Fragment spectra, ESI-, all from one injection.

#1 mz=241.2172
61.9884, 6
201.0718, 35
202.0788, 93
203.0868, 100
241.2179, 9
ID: The ion is C15H29O2-. Much of the strong signal is not assigned to this ion. The spectrum may be mixed. Elutes at 111 s. Collision energy 40.

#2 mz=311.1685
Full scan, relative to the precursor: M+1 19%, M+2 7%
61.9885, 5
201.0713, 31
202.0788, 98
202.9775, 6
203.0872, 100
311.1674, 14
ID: Best ion formula, uncertain: C17H27O3S-. Much of the strong signal is not assigned to this ion. Elutes at 111 s. Collision energy 40.

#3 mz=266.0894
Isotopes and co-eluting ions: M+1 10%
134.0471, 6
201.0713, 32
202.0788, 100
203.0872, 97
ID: Best ion formula, uncertain: C10H12N5O4-. Much of the strong signal is not assigned to this ion. Elutes at 111 s. Collision energy 50.

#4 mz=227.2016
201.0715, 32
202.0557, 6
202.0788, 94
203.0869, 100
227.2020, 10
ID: The ion is C14H27O2-. Much of the strong signal is not assigned to this ion. The spectrum may be mixed. Elutes at 113 s. Collision energy 40.

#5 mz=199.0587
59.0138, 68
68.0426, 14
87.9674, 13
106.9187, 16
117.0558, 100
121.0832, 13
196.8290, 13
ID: No annotation. The spectrum may be mixed. Elutes at 116 s. Collision energy 40.

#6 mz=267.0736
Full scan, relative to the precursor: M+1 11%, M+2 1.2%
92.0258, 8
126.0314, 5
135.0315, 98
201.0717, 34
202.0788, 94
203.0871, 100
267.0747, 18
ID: Precursor loses C5H8O4 to 135.0315. Elutes at 116 s. Collision energy 50.

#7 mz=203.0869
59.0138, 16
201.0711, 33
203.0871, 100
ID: Best ion formula, uncertain: C16H11-. May be an in-source fragment. The spectrum may be mixed. Elutes at 119 s. Collision energy 40.

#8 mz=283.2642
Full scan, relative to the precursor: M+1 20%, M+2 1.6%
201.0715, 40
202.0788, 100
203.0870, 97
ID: The ion is C18H35O2-. Much of the strong signal is not assigned to this ion. Elutes at 121 s. Collision energy 40.

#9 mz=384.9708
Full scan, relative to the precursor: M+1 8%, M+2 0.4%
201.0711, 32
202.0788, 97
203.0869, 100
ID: Formula candidates: C16H11Cl2O5S-, score 0.17. Elutes at 123 s. Collision energy 40.

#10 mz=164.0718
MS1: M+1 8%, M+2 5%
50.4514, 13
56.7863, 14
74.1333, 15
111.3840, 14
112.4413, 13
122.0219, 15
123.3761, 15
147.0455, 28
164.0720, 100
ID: The ion is C9H10NO2-. This scan alone may not settle the call. Elutes at 134 s. Collision energy 10.

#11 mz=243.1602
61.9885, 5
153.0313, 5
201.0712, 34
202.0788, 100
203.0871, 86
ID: Best ion formula, uncertain: C13H23O4-. Much of the strong signal is not assigned to this ion. The spectrum may be mixed. Elutes at 135 s. Collision energy 40.

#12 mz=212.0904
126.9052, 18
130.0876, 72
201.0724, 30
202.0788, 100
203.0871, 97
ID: Best ion formula, uncertain: C10H14NO4-. Much of the strong signal is not assigned to this ion. The spectrum may be mixed. Elutes at 136 s. Collision energy 40.

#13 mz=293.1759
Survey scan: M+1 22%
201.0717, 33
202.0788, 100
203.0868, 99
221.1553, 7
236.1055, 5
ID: Best ion formula, uncertain: C17H25O4-. Much of the strong signal is not assigned to this ion. Elutes at 137 s. Collision energy 40.

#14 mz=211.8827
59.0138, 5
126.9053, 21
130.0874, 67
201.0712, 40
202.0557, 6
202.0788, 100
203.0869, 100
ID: Unknown. The spectrum may be mixed. Elutes at 138 s. Collision energy 40.

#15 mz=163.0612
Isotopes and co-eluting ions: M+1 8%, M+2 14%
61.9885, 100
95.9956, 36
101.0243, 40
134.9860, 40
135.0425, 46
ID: Best ion formula, uncertain: C6H11O5-. Much of the strong signal is not assigned to this ion. Elutes at 138 s. Collision energy 40.

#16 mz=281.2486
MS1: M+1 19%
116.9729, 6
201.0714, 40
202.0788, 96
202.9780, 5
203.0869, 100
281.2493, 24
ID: The ion is C18H33O2-. Much of the strong signal is not assigned to this ion. Elutes at 138 s. Collision energy 40.

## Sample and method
Instrument: Thermo Orbitrap Exploris 120
Run type: pooled QC
Method: QC scan range m/z 150-400
Run details: chromatography: HILIC; Atlantis Premier BEH Z-HILIC Column (2.1 × 100 mm, 1.7 μm); material: Colon
Study: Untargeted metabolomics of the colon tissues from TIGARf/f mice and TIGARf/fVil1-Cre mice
